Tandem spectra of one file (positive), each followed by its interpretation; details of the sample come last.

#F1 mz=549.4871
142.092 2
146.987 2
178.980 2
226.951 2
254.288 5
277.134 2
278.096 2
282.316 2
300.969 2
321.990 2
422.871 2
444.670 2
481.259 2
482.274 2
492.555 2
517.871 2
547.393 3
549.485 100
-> Best ion formula, uncertain: C35H65O4+. Another ion of the same compound would help confirm this. Retention time: 12.1 min.

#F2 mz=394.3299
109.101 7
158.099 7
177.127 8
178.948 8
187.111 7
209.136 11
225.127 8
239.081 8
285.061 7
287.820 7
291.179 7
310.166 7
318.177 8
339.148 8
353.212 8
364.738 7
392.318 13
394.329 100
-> Best ion formula, uncertain: C22H45NNaO3+. Another ion of the same compound would help confirm this. Retention time: 6.0 min.

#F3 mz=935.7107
159.087 7
165.125 6 C9H18NaO+
181.133 6
188.046 6
327.231 100
328.233 18
345.238 8 C20H34NaO3+
346.246 9
459.245 6 C28H36NaO4+
496.344 7
600.348 6
602.129 6
631.472 55
632.476 17
642.111 6
690.216 7
754.737 6
933.581 7
-> Best ion formula, uncertain: C60H96NaO6+. Retention time: 8.2 min.

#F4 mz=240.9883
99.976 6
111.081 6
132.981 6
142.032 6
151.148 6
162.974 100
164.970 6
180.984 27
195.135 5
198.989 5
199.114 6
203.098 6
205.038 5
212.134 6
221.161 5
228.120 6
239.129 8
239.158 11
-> Likely inorganic or metal-containing ion. A better scan would help confirm this. Retention time: 3.8 min.

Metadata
Species: Cyanobacteria
Instrument: maXis
Preparation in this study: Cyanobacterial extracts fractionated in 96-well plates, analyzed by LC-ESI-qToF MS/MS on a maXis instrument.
Method: LC-ESI-qToF MS/MS, maXis
Title: Cyanobacteria
